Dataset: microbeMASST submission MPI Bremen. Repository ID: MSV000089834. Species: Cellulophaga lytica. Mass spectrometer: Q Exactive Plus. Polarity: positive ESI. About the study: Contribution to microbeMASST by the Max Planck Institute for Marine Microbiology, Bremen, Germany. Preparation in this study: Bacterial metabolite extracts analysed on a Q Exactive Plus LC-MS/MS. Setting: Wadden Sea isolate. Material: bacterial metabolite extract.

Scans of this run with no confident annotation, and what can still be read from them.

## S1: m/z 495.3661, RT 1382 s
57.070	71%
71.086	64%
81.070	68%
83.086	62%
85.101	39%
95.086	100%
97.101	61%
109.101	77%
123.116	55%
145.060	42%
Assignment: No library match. No formula scored well. Fragments with one fitting formula: 145.060 C5H9N2O3+, 123.116 C9H15+, 109.101 C8H13+, 97.101 C7H13+, 95.086 C7H11+, 85.101 C6H13+, 83.086 C6H11+, 81.070 C6H9+, 71.086 C5H11+.

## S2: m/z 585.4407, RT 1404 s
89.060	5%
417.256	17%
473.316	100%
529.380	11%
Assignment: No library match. Tentative formulas, best first: C37H62O3P+ (65% of fragment height). Neutral losses: C4H8 to 529.380. Fragments with one fitting formula: 89.060 C4H9O2+.

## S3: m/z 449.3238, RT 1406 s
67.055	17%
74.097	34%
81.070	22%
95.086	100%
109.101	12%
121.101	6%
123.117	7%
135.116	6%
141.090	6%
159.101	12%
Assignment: Tentative composition C27H45O5+. Confidence 0.64.
Peak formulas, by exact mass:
- 67.055 C5H7+
- 81.070 C6H9+
- 95.086 C7H11+
- 109.101 C8H13+
- 121.101 C9H13+
- 123.117 C9H15+
- 135.116 C10H15+
- 141.090 C8H13O2+
- 159.101 C8H15O3+

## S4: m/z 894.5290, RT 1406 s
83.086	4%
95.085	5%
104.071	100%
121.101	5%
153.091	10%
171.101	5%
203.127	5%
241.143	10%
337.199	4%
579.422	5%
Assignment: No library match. No formula scored well. Fragments with one fitting formula: 171.101 C9H15O3+, 153.091 C9H13O2+, 104.071 C4H10NO2+.

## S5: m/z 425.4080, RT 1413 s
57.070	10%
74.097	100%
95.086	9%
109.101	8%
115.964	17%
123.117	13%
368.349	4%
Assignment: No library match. Tentative formulas, best first: C26H53N2O2+ (58% of fragment height). If right, neutral C26H52N2O2, [M+H]+. Assuming C26H53N2O2+: fragments: 123.117 C9H15+, 109.101 C8H13+, 95.086 C7H11+, 74.097 C4H12N+, 57.070 C4H9+.

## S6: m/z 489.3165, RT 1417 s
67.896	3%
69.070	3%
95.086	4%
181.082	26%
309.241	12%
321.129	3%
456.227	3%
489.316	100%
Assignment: Tentative composition C27H46NaO6+.
Peak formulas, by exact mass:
- 69.070 C5H9+
- 95.086 C7H11+
- 181.082 C8H14NaO3+
- 309.241 C17H34NaO3+ loss of C10H12O3
- 489.316 C27H46NaO6+ (precursor)

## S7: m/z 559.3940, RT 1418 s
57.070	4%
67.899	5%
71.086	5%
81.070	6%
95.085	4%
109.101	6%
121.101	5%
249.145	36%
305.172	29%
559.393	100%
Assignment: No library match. Tentative formulas, best first: C32H56NaO6+ (68% of fragment height). Fragments with one fitting formula: 121.101 C9H13+, 109.101 C8H13+, 95.085 C7H11+, 81.070 C6H9+.

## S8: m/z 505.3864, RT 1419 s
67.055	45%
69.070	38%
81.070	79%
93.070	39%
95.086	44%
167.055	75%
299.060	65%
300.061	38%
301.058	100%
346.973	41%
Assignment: Tentative composition C31H53O5+. Confidence 0.54.
Peak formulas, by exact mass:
- 67.055 C5H7+
- 69.070 C5H9+
- 81.070 C6H9+
- 93.070 C7H9+
- 95.086 C7H11+

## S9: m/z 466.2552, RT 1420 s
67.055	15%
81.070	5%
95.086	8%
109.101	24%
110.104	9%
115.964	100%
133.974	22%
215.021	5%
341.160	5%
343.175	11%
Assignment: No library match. No formula scored well. Fragments with one fitting formula: 109.101 C8H13+, 95.086 C7H11+, 81.070 C6H9+.

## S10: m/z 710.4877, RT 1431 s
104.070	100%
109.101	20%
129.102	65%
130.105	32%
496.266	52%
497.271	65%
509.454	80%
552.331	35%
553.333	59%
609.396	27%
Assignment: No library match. No formula scored well. Fragments with one fitting formula: 129.102 C6H13N2O+, 109.101 C8H13+, 104.070 C4H10NO2+.

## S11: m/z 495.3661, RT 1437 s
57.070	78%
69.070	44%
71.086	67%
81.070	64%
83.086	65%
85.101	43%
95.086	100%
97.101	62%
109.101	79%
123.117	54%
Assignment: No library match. No formula scored well. Fragments with one fitting formula: 123.117 C9H15+, 109.101 C8H13+, 97.101 C7H13+, 95.086 C7H11+, 85.101 C6H13+, 83.086 C6H11+, 81.070 C6H9+, 71.086 C5H11+, 69.070 C5H9+.

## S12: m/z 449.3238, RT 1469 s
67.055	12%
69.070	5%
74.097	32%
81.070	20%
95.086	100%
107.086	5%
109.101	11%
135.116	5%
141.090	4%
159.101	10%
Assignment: Tentative composition C27H45O5+. Confidence 0.64.
Peak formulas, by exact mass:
- 67.055 C5H7+
- 69.070 C5H9+
- 81.070 C6H9+
- 95.086 C7H11+
- 107.086 C8H11+
- 109.101 C8H13+
- 135.116 C10H15+
- 141.090 C8H13O2+
- 159.101 C8H15O3+

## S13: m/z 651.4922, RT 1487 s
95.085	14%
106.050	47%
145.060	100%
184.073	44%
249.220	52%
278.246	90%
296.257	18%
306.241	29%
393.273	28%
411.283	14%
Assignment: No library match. No formula scored well. Fragments with one fitting formula: 145.060 C5H9N2O3+, 106.050 C3H8NO3+, 95.085 C7H11+.

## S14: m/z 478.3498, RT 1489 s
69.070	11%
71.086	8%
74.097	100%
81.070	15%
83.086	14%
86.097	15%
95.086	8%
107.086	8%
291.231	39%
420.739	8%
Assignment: Tentative composition C28H48NO5+. Confidence 0.84.
Peak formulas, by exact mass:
- 69.070 C5H9+
- 71.086 C5H11+
- 74.097 C4H12N+
- 81.070 C6H9+
- 83.086 C6H11+
- 86.097 C5H12N+
- 95.086 C7H11+
- 107.086 C8H11+
- 291.231 C19H31O2+ loss of C9H17NO3

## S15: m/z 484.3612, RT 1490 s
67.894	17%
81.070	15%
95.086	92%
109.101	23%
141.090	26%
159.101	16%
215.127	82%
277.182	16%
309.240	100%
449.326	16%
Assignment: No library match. No formula scored well. Neutral losses: H2O + NH3 to 449.326. Fragments with one fitting formula: 159.101 C8H15O3+, 109.101 C8H13+, 95.086 C7H11+, 81.070 C6H9+.

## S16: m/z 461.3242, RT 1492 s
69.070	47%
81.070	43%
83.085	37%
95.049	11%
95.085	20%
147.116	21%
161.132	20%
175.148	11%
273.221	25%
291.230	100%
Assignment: Tentative composition C28H45O5+. Confidence 0.81.
Peak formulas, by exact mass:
- 69.070 C5H9+
- 81.070 C6H9+
- 83.085 C6H11+
- 95.049 C6H7O+
- 95.085 C7H11+
- 147.116 C11H15+
- 161.132 C12H17+
- 175.148 C13H19+
- 273.221 C19H29O+ loss of C9H16O4

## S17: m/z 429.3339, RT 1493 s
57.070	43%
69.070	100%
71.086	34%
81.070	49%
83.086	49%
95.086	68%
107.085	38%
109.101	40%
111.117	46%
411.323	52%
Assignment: Tentatively Ergosterol peroxide, CC(C)C(C)C=CC(C)C1CCC2C1(C)CCC1C23C=CC2(CC(O)CCC12C)OO3 (C28H44O3, [M+H]+). Confidence 0.53.
Peak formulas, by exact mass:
- 57.070 C4H9+
- 69.070 C5H9+
- 71.086 C5H11+
- 81.070 C6H9+
- 83.086 C6H11+
- 95.086 C7H11+
- 107.085 C8H11+
- 109.101 C8H13+
- 111.117 C8H15+
Candidates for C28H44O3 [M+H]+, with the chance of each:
- Ergosterol peroxide, CC(C)C(C)C=CC(C)C1CCC2C1(C)CCC1C23C=CC2(CC(O)CCC12C)OO3 (53%)
- CC(C)C(C)C=CC(C)C1CCC2C3C4=CC5(CC(O)CCC5(C)C3CCC12C)OO4 (14%)
- 3beta,5alpha-dihydroxyergosta-7,22-dien-6-one, CC(C)C(C)C=CC(C)C1CCC2C3=CC(=O)C4(O)CC(O)CCC4(C)C3CCC21C (10%)
- Sarocladione, CC1=CCCC2(C)C(CCC2C(C)C=CC(C)C(C)C)C(=O)C2CC(=O)CC(CC1)O2 (6%)
- CC(C)C(C)C=CC(C)C1CCC2(C)C1CCC1C3(C)CCC(O)CC34C=CC12OO4 (4%)
- not listed (13%)

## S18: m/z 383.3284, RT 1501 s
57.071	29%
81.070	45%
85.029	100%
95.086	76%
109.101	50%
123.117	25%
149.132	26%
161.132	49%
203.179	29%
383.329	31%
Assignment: Ion formula C27H43O+; adduct and structure open. Confidence 1.00.
Peak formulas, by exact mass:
- 57.071 C4H9+
- 81.070 C6H9+
- 95.086 C7H11+
- 109.101 C8H13+
- 123.117 C9H15+
- 149.132 C11H17+
- 161.132 C12H17+
- 203.179 C15H23+ loss of C12H20O
- 383.329 C27H43O+ (precursor)

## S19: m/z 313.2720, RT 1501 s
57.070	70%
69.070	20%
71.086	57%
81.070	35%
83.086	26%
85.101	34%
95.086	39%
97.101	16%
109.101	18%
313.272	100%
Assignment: Probably MG 16:0, C19H38O4, as [M+H-H2O]+. Confidence 0.84.
Peak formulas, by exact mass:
- 57.070 C4H9+
- 69.070 C5H9+
- 71.086 C5H11+
- 81.070 C6H9+
- 83.086 C6H11+
- 85.101 C6H13+
- 95.086 C7H11+
- 97.101 C7H13+
- 109.101 C8H13+
- 313.272 C19H37O3+ (precursor)

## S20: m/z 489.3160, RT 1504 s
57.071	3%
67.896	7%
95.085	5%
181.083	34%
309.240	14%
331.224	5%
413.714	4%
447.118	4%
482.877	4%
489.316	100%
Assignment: Tentative composition C27H46NaO6+.
Peak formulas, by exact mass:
- 57.071 C4H9+
- 95.085 C7H11+
- 181.083 C8H14NaO3+
- 309.240 C17H34NaO3+ loss of C10H12O3
- 331.224 C19H32NaO3+ loss of C8H14O3
- 489.316 C27H46NaO6+ (precursor)

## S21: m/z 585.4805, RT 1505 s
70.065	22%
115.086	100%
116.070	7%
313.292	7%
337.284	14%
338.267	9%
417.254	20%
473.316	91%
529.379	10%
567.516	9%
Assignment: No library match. No formula scored well. Fragments with one fitting formula: 116.070 C5H10NO2+, 115.086 C5H11N2O+, 70.065 C4H8N+. Possible markers: 70.065 (proline immonium).

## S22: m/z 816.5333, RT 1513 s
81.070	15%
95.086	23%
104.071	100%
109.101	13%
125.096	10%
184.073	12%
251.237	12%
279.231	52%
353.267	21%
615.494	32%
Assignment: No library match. No formula scored well. Fragments with one fitting formula: 125.096 C8H13O+, 109.101 C8H13+, 104.071 C4H10NO2+, 95.086 C7H11+, 81.070 C6H9+.

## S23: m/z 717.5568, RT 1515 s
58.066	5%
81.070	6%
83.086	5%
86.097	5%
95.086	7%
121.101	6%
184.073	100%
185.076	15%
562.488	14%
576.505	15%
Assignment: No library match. No formula scored well. Fragments with one fitting formula: 121.101 C9H13+, 95.086 C7H11+, 86.097 C5H12N+, 83.086 C6H11+, 81.070 C6H9+.

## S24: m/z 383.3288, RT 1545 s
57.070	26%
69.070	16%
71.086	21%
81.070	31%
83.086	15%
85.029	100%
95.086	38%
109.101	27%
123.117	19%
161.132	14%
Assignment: Ion formula C27H43O+; adduct and structure open. Confidence 1.00.
Peak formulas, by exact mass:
- 57.070 C4H9+
- 69.070 C5H9+
- 71.086 C5H11+
- 81.070 C6H9+
- 83.086 C6H11+
- 95.086 C7H11+
- 109.101 C8H13+
- 123.117 C9H15+
- 161.132 C12H17+

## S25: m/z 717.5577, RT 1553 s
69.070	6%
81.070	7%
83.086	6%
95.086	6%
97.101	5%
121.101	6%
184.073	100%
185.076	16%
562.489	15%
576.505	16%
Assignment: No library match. No formula scored well. Fragments with one fitting formula: 121.101 C9H13+, 95.086 C7H11+, 83.086 C6H11+, 81.070 C6H9+, 69.070 C5H9+.

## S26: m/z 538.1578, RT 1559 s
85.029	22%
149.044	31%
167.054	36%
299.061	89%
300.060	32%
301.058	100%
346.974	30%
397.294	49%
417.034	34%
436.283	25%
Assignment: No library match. No formula scored well. Fragments with one fitting formula: 149.044 C5H9O5+, 85.029 C4H5O2+.

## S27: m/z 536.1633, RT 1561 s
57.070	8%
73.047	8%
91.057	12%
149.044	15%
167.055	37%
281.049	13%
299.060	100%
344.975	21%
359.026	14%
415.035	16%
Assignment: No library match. No formula scored well. Fragments with one fitting formula: 149.044 C5H9O5+.

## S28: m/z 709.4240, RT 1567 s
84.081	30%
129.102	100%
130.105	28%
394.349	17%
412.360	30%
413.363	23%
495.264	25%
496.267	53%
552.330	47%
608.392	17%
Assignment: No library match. No formula scored well. Fragments with one fitting formula: 129.102 C6H13N2O+, 84.081 C5H10N+. Possible markers: 84.081 (lysine or pipecolate immonium).

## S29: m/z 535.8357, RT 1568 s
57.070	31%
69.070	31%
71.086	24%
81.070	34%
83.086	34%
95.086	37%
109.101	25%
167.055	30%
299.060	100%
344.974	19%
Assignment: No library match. No formula scored well. Fragments with one fitting formula: 109.101 C8H13+, 95.086 C7H11+, 83.086 C6H11+, 81.070 C6H9+, 71.086 C5H11+, 69.070 C5H9+.

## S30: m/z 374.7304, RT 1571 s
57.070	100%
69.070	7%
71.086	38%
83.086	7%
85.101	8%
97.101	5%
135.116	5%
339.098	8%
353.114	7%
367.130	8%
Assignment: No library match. No formula scored well. Fragments with one fitting formula: 97.101 C7H13+, 85.101 C6H13+, 83.086 C6H11+, 71.086 C5H11+, 69.070 C5H9+.
